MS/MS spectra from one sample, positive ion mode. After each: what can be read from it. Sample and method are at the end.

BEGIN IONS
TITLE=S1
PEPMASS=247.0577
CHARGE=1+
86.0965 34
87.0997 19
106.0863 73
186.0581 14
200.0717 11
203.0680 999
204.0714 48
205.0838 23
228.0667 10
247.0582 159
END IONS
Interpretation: Ion formula probably C11H12NaO5+. Elutes at 2.6 min.
Peaks: 203.0680: C10H12NaO3+ (CO2 lost); 247.0582: C11H12NaO5+ precursor

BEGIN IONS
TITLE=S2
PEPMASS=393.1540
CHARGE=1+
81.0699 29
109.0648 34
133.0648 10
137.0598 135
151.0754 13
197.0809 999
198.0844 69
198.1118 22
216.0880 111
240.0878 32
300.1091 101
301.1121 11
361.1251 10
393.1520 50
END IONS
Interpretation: Ion formula probably C20H25O8+. This scan alone may not settle the call. Elutes at 2.6 min.
Peaks: 137.0598: C8H9O2+; 197.0809: C10H13O4+; 393.1520: C20H25O8+ precursor

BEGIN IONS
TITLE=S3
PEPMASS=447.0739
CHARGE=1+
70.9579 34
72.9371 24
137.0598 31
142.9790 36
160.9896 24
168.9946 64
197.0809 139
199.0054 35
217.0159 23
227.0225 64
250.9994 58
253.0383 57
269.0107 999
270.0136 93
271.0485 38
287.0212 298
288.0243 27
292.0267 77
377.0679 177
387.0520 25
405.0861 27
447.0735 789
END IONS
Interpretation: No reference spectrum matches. Tentative formulas, best first: C16H20ClN4O7S+ (score 0.10, explains 91%). Elutes at 2.6 min.

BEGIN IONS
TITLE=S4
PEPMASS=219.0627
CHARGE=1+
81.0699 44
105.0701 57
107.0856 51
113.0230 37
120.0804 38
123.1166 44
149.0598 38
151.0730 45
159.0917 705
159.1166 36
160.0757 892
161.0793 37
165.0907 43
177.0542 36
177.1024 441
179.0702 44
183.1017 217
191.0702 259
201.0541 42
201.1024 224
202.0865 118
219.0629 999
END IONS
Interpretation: Ion formula probably C10H12NaO4+. Much of the strong signal is not assigned to this ion. Elutes at 2.6 min.

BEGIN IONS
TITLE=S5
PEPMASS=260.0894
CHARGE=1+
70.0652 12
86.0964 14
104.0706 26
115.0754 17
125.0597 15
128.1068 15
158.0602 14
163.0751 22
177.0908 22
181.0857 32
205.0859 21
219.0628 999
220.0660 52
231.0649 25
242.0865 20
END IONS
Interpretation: Ion formula probably C12H15NNaO4+. This scan alone may not settle the call. Elutes at 2.6 min.
Peaks: 219.0628: C10H12NaO4+ (C2H3N lost)
Possible structures for C12H15NO4 [M+Na]+ (probability): 18% Ethopabate, CCOc1cc(NC(C)=O)ccc1C(=O)OC; 82% something else

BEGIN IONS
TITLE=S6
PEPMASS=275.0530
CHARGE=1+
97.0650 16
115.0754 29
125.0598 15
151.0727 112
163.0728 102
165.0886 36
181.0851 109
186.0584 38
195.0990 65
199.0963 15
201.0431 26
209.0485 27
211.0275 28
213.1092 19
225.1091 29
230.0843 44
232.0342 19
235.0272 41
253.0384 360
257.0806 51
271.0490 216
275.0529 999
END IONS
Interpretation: Ion formula probably C12H12NaO6+. This scan alone may not settle the call. Elutes at 2.6 min.

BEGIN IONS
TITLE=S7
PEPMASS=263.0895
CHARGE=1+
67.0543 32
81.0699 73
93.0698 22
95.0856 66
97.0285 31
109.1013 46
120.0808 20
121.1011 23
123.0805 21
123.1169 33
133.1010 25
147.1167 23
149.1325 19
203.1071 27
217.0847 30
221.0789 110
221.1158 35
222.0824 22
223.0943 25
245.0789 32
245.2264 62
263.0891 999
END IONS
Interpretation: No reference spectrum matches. No confident formula. Losses from the precursor: H2O to 245.0789, C2H2O to 221.0789, CH2O2 to 217.0847. Fragments with one fitting formula: 133.1010 C10H13+, 123.1169 C9H15+, 123.0805 C8H11O+, 121.1011 C9H13+, 120.0808 C8H10N+, 109.1013 C8H13+, 97.0285 C5H5O2+, 95.0856 C7H11+, 93.0698 C7H9+, 81.0699 C6H9+, 67.0543 C5H7+. Often a marker: 120.0808 (phenylalanine immonium); isomers are possible. Elutes at 2.7 min.

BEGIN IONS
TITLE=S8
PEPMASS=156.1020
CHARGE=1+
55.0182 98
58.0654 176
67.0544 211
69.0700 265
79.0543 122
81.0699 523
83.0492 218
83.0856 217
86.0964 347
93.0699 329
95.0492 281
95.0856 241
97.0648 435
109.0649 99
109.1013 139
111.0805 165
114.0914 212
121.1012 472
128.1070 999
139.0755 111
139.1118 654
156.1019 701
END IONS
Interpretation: Tentatively Bemegride, CCC1(C)CC(=O)NC(=O)C1 or a related isomer (C8H13NO2, [M+H]+). Elutes at 2.7 min.
Peaks: 55.0182: C3H3O+; 58.0654: C3H8N+ (C5H6O2 lost); 67.0544: C5H7+ (C3H7NO2 lost); 69.0700: C5H9+ (C3H5NO2 lost); 79.0543: C6H7+ (C2H7NO2 lost); 81.0699: C6H9+ (C2H5NO2 lost); 83.0492: C5H7O+ (C3H7NO lost); 83.0856: C6H11+ (C2H3NO2 lost); 86.0964: C5H12N+ (C3H2O2 lost); 93.0699: C7H9+ (CH5NO2 lost); 95.0492: C6H7O+ (C2H7NO lost); 95.0856: C7H11+ (CH3NO2 lost); 97.0648: C6H9O+ (C2H5NO lost); 109.0649: C7H9O+ (CH5NO lost); 111.0805: C7H11O+ (CH3NO lost); 114.0914: C6H12NO+ (C2H2O lost); 128.1070: C7H14NO+ (CO lost); 139.0755: C8H11O2+ (NH3 lost); 156.1019: C8H14NO2+ precursor
Possible structures for C8H13NO2 [M+H]+ (probability): 35% Bemegride, CCC1(C)CC(=O)NC(=O)C1; 5% 3,3-diethylpyrrolidine-2,5-dione, CCC1(CC)CC(=O)NC1=O; 60% something else

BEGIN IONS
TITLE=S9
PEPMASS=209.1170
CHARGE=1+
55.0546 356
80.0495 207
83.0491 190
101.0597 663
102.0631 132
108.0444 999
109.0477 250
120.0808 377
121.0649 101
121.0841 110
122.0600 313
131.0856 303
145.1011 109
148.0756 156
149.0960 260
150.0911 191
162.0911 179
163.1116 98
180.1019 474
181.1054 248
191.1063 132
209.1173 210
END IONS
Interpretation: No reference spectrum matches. No confident formula. Losses from the precursor: H2O to 191.1063, C2H4O2 to 149.0960, CH2O2 + H2O to 145.1011. Fragments with one fitting formula: 163.1116 C11H15O+, 150.0911 C9H12NO+, 149.0960 C10H13O+, 145.1011 C11H13+, 131.0856 C10H11+, 121.0649 C8H9O+, 101.0597 C5H9O2+, 83.0491 C5H7O+, 55.0546 C4H7+. Elutes at 2.7 min.

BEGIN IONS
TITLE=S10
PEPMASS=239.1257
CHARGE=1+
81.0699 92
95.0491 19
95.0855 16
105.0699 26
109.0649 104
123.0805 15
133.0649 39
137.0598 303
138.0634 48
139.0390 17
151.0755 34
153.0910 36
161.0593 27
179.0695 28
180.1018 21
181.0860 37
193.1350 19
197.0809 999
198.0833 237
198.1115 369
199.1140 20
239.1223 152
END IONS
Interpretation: The ion is C11H20NaO4+. Another ion of the same compound would help confirm this. Much of the strong signal is not assigned to this ion. Elutes at 2.7 min.

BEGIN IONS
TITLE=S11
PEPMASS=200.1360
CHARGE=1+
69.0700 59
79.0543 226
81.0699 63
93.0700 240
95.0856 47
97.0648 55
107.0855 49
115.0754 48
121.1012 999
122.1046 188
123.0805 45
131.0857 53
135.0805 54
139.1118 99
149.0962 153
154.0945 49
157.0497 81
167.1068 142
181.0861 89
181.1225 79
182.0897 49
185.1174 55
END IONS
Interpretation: Ion C11H19O3+, likely [M+H]+ of C11H18O3; structure open. What was isolated is the M+1 isotope of that ion. Elutes at 2.7 min.

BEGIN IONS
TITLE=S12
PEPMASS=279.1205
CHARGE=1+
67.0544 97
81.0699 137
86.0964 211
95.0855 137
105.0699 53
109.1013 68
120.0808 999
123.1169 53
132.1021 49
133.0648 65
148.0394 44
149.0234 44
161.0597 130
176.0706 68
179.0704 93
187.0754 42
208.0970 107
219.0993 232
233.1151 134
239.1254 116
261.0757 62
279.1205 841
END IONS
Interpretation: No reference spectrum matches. No confident formula. Losses from the precursor: CH2O2 to 233.1151, C2H4O2 to 219.0993. Fragments with one fitting formula: 123.1169 C9H15+, 120.0808 C8H10N+, 109.1013 C8H13+, 105.0699 C8H9+, 95.0855 C7H11+, 86.0964 C5H12N+, 81.0699 C6H9+, 67.0544 C5H7+. Often a marker: 120.0808 (phenylalanine immonium), 86.0964 (leucine or isoleucine immonium); isomers are possible. Elutes at 2.7 min.

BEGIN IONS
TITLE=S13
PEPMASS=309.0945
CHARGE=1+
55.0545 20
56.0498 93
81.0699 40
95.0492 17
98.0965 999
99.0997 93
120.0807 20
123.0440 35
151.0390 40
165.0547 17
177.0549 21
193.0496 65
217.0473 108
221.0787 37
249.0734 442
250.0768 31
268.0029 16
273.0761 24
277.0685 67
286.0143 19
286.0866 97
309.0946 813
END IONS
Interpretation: Ion C13H18NaO7+, likely [M+Na]+ of C13H18O7; structure open. Elutes at 2.7 min.

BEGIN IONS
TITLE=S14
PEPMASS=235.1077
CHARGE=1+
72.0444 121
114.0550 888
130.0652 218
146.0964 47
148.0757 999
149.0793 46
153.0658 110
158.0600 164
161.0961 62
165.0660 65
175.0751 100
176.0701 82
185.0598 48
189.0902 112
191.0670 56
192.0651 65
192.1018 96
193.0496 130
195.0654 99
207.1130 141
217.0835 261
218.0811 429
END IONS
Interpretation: Tentatively N-[3-(2-formamidophenyl)-3-oxopropyl]acetamide, CC(=O)NCCC(=O)c1ccccc1NC=O or a related isomer (C12H14N2O3, [M+H]+). Elutes at 2.7 min.
Peaks: 72.0444: C3H6NO+; 114.0550: C5H8NO2+; 130.0652: C9H8N+; 146.0964: C10H12N+ (C2H3NO3 lost); 148.0757: C9H10NO+ (C3H5NO2 lost); 153.0658: C7H9N2O2+ (C5H6O lost); 158.0600: C10H8NO+ (C2H7NO2 lost); 161.0961: C11H13O+ (CH2N2O2 lost); 165.0660: C8H9N2O2+ (C4H6O lost); 175.0751: C11H11O2+ (CH4N2O lost); 176.0701: C10H10NO2+ (C2H5NO lost); 192.0651: C10H10NO3+ (C2H5N lost); 192.1018: C11H14NO2+ (HNCO lost); 207.1130: C11H15N2O2+ (CO lost); 218.0811: C12H12NO3+ (NH3 lost)
Possible structures for C12H14N2O3 [M+H]+ (probability): 38% N-[3-(2-formamidophenyl)-3-oxopropyl]acetamide, CC(=O)NCCC(=O)c1ccccc1NC=O; 62% something else

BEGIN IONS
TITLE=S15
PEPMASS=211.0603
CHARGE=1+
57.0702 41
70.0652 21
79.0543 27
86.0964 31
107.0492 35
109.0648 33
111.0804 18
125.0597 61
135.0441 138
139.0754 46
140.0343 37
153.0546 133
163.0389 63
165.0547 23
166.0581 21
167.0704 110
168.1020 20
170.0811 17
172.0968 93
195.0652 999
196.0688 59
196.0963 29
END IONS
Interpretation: Ion formula probably C10H11O5+. Elutes at 2.8 min.

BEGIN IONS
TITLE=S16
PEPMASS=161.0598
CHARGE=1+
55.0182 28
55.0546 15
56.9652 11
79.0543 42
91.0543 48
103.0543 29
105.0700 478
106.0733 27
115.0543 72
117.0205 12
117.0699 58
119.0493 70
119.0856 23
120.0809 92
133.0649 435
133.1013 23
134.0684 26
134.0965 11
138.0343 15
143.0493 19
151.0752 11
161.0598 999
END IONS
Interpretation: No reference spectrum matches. Tentative formulas, best first: C10H9O2+ (score 0.95, explains 70%). Under C10H9O2+: fragments: 133.0649 C9H9O+, 119.0493 C8H7O+, 117.0699 C9H9+, 115.0543 C9H7+, 105.0700 C8H9+, 103.0543 C8H7+, 91.0543 C7H7+, 79.0543 C6H7+, 55.0182 C3H3O+. Losses from the precursor: CO to 133.0649, C2H2O to 119.0493, CO2 to 117.0699, CH2O2 to 115.0543. Elutes at 2.8 min.

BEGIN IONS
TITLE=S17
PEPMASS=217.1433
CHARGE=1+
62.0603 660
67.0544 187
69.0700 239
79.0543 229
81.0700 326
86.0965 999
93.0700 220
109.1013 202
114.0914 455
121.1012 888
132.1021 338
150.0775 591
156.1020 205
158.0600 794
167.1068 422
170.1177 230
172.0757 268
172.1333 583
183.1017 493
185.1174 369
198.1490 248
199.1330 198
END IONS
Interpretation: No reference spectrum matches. No confident formula. Losses from the precursor: H2O to 199.1330, CH4O to 185.1174. Fragments with one fitting formula: 172.1333 C9H18NO2+, 170.1177 C9H16NO2+, 156.1020 C8H14NO2+, 109.1013 C8H13+, 86.0965 C5H12N+, 81.0700 C6H9+, 69.0700 C5H9+, 67.0544 C5H7+. Often a marker: 86.0965 (leucine or isoleucine immonium); isomers are possible. Elutes at 2.8 min.

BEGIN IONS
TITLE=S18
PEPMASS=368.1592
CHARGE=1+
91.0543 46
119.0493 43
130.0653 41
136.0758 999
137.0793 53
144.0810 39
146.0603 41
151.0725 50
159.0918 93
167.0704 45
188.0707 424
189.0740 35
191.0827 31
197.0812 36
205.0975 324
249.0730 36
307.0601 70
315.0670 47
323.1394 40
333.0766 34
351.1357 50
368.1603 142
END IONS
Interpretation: [M+H]+ of C20H21N3O4; probably YW dipeptide, NC(Cc1ccc(O)cc1)C(=O)NC(Cc1c[nH]c2ccccc12)C(=O)O or a near isomer. Likely class: Carboxylic acids and derivatives. Elutes at 2.8 min.
Peaks: 91.0543: C7H7+; 119.0493: C8H7O+; 130.0653: C9H8N+; 136.0758: C8H10NO+; 146.0603: C9H8NO+; 159.0918: C10H11N2+; 167.0704: C9H11O3+; 188.0707: C11H10NO2+; 205.0975: C11H13N2O2+; 368.1603: C20H22N3O4+ precursor
Possible structures for C20H21N3O4 [M+H]+ (probability): 73% YW dipeptide, NC(Cc1ccc(O)cc1)C(=O)NC(Cc1c[nH]c2ccccc12)C(=O)O; 27% something else

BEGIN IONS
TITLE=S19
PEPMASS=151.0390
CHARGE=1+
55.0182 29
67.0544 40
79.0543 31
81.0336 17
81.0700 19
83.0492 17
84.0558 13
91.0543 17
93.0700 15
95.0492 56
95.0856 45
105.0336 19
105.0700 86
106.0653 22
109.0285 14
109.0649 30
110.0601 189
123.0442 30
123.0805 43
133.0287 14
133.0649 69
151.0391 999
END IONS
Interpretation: The ion is C8H7O3+. Another ion of the same compound would help confirm this. Elutes at 2.8 min.

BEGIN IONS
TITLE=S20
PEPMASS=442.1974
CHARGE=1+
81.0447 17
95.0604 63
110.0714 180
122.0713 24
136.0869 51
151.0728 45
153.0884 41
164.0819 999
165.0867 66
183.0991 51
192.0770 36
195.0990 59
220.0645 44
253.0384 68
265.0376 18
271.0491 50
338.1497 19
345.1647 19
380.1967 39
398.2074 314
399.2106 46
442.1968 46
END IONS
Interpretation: Ion C23H28N3O6+, likely [M+H]+ of C23H27N3O6; structure open. Elutes at 2.8 min.
Peaks: 95.0604: C5H7N2+; 110.0714: C5H8N3+; 136.0869: C7H10N3+; 164.0819: C8H10N3O+; 398.2074: C22H28N3O4+ (CO2 lost); 442.1968: C23H28N3O6+ precursor

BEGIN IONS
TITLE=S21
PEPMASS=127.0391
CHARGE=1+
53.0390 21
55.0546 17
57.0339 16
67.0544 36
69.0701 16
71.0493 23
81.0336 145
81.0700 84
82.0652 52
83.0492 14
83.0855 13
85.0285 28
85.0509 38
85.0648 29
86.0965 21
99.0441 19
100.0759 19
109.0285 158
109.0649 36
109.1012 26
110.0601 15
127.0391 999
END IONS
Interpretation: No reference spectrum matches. No confident formula. Losses from the precursor: H2O to 109.0285, C2H2O to 85.0285, CH2O2 to 81.0336, C2H2O3 to 53.0390. Fragments with one fitting formula: 109.0285 C6H5O2+, 99.0441 C5H7O2+, 85.0285 C4H5O2+, 83.0492 C5H7O+, 81.0336 C5H5O+, 71.0493 C4H7O+, 67.0544 C5H7+, 57.0339 C3H5O+, 55.0546 C4H7+, 53.0390 C4H5+. Elutes at 2.8 min.

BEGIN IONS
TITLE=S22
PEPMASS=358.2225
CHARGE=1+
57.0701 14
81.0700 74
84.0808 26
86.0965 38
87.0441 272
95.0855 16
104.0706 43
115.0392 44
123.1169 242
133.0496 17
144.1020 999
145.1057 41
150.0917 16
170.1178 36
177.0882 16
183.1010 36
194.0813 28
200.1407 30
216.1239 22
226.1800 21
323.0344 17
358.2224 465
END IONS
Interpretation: Ion C18H32NO6+, likely [M+H]+ of C18H31NO6; structure open. Elutes at 2.8 min.
Peaks: 81.0700: C6H9+; 87.0441: C4H7O2+; 104.0706: C4H10NO2+; 115.0392: C5H7O3+; 123.1169: C9H15+; 144.1020: C7H14NO2+; 358.2224: C18H32NO6+ precursor

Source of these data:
MS platform: Q Exactive
Preparation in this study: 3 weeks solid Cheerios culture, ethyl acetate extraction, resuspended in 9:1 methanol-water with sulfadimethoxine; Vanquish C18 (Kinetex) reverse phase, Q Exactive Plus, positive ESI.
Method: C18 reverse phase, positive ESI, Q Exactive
Run type: pooled QC
Study: Chemical and Genetic Fungal Diversity
